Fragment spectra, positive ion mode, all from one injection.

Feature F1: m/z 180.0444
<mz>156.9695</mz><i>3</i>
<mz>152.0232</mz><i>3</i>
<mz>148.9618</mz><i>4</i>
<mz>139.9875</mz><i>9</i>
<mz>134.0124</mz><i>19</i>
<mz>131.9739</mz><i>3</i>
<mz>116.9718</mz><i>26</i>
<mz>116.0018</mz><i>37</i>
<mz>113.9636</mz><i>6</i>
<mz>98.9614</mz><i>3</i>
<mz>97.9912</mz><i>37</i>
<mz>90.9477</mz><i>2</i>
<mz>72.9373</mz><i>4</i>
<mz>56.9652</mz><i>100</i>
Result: Likely calcium adduct ion: CaC6H10N3O+. Estimated probability 0.94. RT = 318 s

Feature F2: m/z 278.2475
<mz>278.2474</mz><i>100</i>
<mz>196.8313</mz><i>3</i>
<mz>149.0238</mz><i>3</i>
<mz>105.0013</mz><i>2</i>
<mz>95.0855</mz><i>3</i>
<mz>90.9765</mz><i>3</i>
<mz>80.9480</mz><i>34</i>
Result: Ion formula probably C18H32NO+. A better scan would help confirm this. RT = 320 s

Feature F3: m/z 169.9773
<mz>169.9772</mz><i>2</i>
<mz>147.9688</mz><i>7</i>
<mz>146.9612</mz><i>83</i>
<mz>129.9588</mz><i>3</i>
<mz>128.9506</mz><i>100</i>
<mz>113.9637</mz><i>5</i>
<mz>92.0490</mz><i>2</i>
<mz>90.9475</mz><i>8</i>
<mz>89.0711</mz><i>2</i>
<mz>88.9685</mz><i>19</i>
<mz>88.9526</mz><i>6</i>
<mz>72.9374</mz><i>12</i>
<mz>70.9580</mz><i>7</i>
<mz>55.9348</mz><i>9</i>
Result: Reads as inorganic or metal-containing ion. Estimated probability 0.80. RT = 321 s

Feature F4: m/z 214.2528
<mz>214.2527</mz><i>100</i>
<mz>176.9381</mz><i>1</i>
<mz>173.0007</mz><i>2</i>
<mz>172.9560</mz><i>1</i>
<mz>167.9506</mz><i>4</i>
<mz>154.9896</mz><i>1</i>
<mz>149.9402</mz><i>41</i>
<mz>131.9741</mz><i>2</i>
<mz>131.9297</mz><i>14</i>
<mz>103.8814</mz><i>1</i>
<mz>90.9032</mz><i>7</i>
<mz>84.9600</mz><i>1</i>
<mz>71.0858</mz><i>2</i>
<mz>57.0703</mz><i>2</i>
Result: Ion formula probably C14H32N+. RT = 322 s

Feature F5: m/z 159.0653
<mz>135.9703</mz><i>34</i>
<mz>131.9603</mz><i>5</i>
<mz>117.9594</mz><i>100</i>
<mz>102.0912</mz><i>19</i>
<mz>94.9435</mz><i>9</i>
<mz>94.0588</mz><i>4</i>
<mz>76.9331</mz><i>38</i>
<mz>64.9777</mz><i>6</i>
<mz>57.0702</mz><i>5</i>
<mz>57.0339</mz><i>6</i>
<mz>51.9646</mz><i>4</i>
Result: Reads as inorganic or metal-containing ion. Estimated probability 0.80. RT = 324 s

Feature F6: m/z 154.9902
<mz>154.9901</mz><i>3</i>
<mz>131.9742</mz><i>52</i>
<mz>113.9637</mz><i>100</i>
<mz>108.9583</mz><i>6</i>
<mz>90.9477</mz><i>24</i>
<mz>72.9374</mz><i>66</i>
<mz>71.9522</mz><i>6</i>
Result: Reads as inorganic or metal-containing ion. Estimated probability 0.80. RT = 324 s

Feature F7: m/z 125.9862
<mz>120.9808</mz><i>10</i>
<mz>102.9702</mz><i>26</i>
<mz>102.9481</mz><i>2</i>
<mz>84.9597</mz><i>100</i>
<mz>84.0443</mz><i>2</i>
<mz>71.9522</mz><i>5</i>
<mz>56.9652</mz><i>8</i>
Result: Likely calcium adduct ion: CaC3H4NO2+. Estimated probability 0.65. RT = 326 s

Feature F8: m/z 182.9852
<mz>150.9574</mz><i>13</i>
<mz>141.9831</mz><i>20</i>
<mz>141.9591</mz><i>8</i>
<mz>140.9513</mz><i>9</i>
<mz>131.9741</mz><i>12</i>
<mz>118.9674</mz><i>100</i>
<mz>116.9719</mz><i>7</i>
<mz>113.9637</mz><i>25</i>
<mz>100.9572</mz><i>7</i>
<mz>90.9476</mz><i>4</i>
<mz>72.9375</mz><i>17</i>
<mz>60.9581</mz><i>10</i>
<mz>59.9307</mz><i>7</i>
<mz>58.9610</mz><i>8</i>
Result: Reads as inorganic or metal-containing ion. Estimated probability 0.80. RT = 328 s

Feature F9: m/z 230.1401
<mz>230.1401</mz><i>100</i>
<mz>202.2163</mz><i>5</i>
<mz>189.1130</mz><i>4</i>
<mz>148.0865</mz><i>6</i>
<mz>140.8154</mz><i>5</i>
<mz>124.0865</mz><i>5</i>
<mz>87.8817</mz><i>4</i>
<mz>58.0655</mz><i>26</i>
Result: Ion formula probably C12H16N5+. Estimated probability 0.56. RT = 329 s.
Annotated peaks: m/z 230.1401 C12H16N5+ precursor | m/z 189.1130 C10H13N4+ (C2H3N lost) | m/z 148.0865 C8H10N3+ (C4H6N2 lost) | m/z 124.0865 C6H10N3+ | m/z 58.0655 C3H8N+
Possible structures for C12H15N5 [M+H]+ (probability): Cc1cc(Nc2cc(C)nc(C)n2)nc(C)n1 0.45 | something else 0.55

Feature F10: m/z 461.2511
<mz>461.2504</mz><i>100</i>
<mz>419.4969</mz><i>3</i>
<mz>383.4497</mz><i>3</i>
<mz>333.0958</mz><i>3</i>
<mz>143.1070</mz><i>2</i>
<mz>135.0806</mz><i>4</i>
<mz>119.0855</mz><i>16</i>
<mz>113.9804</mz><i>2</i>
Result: Ion formula probably C24H38NaO7+. Estimated probability 0.72. RT = 330 s.
Annotated peaks: m/z 461.2504 C24H38NaO7+ precursor | m/z 143.1070 C8H15O2+ | m/z 135.0806 C9H11O+ | m/z 119.0855 C9H11+

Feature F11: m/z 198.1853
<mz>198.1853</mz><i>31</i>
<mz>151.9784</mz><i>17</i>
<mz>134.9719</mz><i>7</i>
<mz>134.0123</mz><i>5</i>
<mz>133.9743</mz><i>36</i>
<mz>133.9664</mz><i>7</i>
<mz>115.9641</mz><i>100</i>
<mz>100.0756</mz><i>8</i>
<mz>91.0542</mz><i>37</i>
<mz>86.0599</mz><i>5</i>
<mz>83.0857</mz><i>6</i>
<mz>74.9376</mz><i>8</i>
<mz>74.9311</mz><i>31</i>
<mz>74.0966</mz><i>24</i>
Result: The ion is C12H24NO+. A better scan would help confirm this. Some main peaks are unassigned, so the spectrum may be mixed. RT = 330 s

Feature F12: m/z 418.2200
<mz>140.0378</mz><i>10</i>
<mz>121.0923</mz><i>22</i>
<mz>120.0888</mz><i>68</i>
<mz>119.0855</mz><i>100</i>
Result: Ion formula probably C23H32NO6+. A better scan would help confirm this. Some main peaks are unassigned, so the spectrum may be mixed. RT = 335 s

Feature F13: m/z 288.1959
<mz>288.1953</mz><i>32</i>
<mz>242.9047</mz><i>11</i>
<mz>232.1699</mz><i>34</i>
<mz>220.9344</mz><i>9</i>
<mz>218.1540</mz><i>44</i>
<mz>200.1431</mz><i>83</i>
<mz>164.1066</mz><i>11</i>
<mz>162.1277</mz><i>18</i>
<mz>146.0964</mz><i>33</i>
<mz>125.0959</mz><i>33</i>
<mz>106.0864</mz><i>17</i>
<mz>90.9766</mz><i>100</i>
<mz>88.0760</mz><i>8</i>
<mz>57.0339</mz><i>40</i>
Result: Ion formula probably C18H26NO2+. A better scan would help confirm this. Estimated probability 0.86. RT = 336 s.
Annotated peaks: m/z 288.1953 C18H26NO2+ precursor | m/z 232.1699 C15H22NO+ (C3H4O lost) | m/z 218.1540 C14H20NO+ (C4H6O lost) | m/z 200.1431 C14H18N+ (C4H8O2 lost) | m/z 164.1066 C10H14NO+ | m/z 162.1277 C11H16N+ | m/z 146.0964 C10H12N+ | m/z 125.0959 C8H13O+ | m/z 106.0864 C4H12NO2+ | m/z 88.0760 C4H10NO+ | m/z 57.0339 C3H5O+

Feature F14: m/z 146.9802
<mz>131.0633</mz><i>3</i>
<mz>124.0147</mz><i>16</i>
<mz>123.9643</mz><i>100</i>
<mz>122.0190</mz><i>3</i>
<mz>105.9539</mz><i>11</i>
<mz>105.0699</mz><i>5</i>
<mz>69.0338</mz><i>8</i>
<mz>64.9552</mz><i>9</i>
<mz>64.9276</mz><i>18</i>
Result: Reads as inorganic or metal-containing ion. A better scan would help confirm this. Estimated probability 0.78. RT = 337 s

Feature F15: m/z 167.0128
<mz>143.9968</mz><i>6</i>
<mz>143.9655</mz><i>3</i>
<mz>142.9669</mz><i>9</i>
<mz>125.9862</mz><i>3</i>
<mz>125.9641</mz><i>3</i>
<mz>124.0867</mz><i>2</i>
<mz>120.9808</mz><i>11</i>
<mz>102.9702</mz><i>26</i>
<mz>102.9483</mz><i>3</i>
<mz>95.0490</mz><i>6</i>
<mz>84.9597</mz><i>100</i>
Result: Reads as inorganic or metal-containing ion. Estimated probability 0.80. RT = 337 s

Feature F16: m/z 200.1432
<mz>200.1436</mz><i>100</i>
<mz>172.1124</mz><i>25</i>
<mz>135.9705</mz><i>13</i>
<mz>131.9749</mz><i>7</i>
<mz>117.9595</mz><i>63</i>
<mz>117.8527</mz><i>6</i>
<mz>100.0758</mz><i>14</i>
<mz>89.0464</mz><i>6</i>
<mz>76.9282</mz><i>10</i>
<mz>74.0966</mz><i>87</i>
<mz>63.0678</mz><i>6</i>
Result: The ion is C14H18N+. A better scan would help confirm this. Estimated probability 0.91. RT = 338 s.
Annotated peaks: m/z 200.1436 C14H18N+ precursor | m/z 172.1124 C12H14N+ (C2H4 lost) | m/z 74.0966 C4H12N+

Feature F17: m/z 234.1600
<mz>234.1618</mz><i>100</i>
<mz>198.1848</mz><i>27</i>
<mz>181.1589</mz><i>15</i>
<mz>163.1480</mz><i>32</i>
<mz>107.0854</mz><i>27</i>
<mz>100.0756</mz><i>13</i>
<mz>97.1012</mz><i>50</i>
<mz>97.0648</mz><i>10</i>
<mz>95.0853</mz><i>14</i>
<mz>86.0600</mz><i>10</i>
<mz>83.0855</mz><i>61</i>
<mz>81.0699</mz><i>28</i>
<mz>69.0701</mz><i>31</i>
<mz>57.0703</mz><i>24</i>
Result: By mass alone: 163.1480 C12H19+, 107.0854 C8H11+, 100.0756 C5H10NO+, 97.1012 C7H13+, 97.0648 C6H9O+, 95.0853 C7H11+, 86.0600 C4H8NO+, 83.0855 C6H11+, 81.0699 C6H9+, 69.0701 C5H9+, 57.0703 C4H9+. Candidate ion formulas, none certain: C13H20N3O+ 0.40. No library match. RT = 340 s

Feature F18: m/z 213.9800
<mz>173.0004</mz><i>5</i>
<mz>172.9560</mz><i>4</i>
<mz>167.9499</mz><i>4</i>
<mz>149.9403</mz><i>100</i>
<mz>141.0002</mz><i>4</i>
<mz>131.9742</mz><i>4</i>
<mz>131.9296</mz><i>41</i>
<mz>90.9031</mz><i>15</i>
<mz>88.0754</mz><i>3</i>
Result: Reads as inorganic or metal-containing ion. Estimated probability 0.80. RT = 341 s

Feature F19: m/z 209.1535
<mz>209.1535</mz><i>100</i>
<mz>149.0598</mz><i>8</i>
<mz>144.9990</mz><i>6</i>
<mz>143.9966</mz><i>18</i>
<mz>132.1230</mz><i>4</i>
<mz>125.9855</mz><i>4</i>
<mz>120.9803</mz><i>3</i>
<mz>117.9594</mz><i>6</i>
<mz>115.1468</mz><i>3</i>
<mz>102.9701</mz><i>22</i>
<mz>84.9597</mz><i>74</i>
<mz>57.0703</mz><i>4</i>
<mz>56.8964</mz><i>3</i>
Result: Ion formula probably C13H21O2+. A better scan would help confirm this. Some main peaks are unassigned, so the spectrum may be mixed. RT = 341 s

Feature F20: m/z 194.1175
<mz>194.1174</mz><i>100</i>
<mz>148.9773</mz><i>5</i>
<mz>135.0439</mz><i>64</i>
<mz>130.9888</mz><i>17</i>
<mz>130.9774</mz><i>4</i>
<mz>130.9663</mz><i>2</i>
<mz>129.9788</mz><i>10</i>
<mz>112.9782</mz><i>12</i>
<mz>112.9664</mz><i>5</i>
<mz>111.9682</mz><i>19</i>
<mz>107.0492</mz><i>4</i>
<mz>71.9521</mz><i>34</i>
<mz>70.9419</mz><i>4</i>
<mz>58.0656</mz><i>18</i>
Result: C11H16NO2+; most likely C11H16NO2 as [M]+. No structure assigned. RT = 342 s

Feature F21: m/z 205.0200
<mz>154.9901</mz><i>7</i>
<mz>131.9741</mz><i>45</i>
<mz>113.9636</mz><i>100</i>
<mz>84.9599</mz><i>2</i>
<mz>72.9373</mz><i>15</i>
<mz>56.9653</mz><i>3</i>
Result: Reads as inorganic or metal-containing ion. Estimated probability 0.80. RT = 353 s

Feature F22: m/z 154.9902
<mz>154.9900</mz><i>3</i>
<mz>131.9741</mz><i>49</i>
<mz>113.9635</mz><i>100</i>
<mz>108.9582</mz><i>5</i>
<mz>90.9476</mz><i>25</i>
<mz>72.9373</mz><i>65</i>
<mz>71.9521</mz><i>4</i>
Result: Reads as inorganic or metal-containing ion. Estimated probability 0.80. RT = 354 s

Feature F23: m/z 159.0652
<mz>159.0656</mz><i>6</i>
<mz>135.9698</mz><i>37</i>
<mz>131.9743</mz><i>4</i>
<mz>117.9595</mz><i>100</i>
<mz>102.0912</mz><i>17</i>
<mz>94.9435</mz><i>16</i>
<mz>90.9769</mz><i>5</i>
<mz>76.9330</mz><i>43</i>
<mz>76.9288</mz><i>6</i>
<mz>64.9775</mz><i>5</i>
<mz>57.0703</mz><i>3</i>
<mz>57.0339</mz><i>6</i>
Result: Reads as inorganic or metal-containing ion. Estimated probability 0.80. RT = 355 s

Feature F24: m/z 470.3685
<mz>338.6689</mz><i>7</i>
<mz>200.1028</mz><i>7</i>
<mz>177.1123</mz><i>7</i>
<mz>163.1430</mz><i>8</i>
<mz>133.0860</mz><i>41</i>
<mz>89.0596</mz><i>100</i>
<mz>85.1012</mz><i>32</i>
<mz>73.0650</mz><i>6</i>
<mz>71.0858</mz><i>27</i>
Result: Tentatively CCCCCCCCCOCCOCCOCCOCCOCCOCCOCCO or a related isomer (C23H48O8, [M+NH4]+). Estimated probability 0.52. RT = 355 s.
Annotated peaks: m/z 177.1123 C8H17O4+ | m/z 133.0860 C6H13O3+ | m/z 89.0596 C4H9O2+ | m/z 85.1012 C6H13+ | m/z 73.0650 C4H9O+ | m/z 71.0858 C5H11+
Possible structures for C23H48O8 [M+NH4]+ (probability): CCCCCCCCCOCCOCCOCCOCCOCCOCCOCCO 0.41 | CCC(C)CCCCCOCCOCCOCCOCCOCCOCCOCCO (in silico) 0.03 | CC(C)CCCCCCOCCOCCOCCOCCOCCOCCOCCO (in silico) 0.03 | something else 0.53

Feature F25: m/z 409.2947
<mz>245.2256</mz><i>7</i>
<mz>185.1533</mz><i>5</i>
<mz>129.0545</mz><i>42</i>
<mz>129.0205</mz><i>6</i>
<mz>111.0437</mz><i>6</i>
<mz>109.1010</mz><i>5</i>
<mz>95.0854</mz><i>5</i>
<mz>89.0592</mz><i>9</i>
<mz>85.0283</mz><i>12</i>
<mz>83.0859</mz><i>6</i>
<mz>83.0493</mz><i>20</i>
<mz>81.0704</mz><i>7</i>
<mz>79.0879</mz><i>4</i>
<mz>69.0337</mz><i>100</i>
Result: The ion is C24H41O5+. A better scan would help confirm this. Estimated probability 0.95. RT = 356 s.
Annotated peaks: m/z 245.2256 C18H29+ | m/z 185.1533 C11H21O2+ | m/z 129.0545 C6H9O3+ | m/z 111.0437 C6H7O2+ | m/z 109.1010 C8H13+ | m/z 95.0854 C7H11+ | m/z 85.0283 C4H5O2+ | m/z 83.0859 C6H11+ | m/z 83.0493 C5H7O+ | m/z 81.0704 C6H9+ | m/z 69.0337 C4H5O+
Possible structures (probability): CCCCCC=CCC=CCCCCCCCC(=O)OC1COC2C(O)COC12 as [M+H]+ 0.38 | CCCCCCC(O)CC=CCCCCCCCC(=O)OC1COC2C(O)COC12 as [M+H-H2O]+ 0.04 | CCCCCC=CCC=CCCCCCCCC(=O)OCC(O)C1OCC(O)C1O as [M+H-H2O]+ 0.03 | something else 0.55

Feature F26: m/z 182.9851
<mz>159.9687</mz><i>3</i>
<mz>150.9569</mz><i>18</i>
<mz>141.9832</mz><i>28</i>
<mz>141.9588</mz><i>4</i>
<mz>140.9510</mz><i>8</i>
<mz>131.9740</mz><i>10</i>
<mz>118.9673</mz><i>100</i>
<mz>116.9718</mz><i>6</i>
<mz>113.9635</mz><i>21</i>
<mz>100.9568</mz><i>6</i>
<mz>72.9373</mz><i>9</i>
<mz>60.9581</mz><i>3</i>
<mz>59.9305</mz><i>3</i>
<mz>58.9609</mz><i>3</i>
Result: Reads as inorganic or metal-containing ion. Estimated probability 0.80. RT = 358 s

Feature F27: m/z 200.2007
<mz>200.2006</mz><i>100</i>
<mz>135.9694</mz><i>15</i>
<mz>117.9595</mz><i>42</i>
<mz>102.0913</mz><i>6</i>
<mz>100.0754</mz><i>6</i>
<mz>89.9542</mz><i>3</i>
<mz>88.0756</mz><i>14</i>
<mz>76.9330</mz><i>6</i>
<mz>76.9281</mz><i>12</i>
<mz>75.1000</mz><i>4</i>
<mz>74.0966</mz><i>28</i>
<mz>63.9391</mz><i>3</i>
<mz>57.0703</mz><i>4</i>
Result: The ion is C12H26NO+. A better scan would help confirm this. RT = 361 s

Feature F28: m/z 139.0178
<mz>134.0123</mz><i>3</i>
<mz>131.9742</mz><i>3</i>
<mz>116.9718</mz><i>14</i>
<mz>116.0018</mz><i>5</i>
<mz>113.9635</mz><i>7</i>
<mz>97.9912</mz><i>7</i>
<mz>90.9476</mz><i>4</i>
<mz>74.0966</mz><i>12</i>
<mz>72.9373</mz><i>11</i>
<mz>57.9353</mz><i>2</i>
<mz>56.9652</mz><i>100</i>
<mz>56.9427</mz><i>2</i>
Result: Reads as inorganic or metal-containing ion. Estimated probability 0.80. RT = 361 s

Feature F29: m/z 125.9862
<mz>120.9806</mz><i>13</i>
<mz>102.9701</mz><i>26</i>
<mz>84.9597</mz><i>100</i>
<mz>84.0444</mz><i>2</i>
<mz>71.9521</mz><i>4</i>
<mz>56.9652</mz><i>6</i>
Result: Likely calcium adduct ion: CaC3H4NO2+. Estimated probability 0.65. RT = 361 s

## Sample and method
Instrument: Q Exactive
Run details: method: C18 positive mode Q Exactive; run type: blank
Project: ONR Primary - Human-Plasma
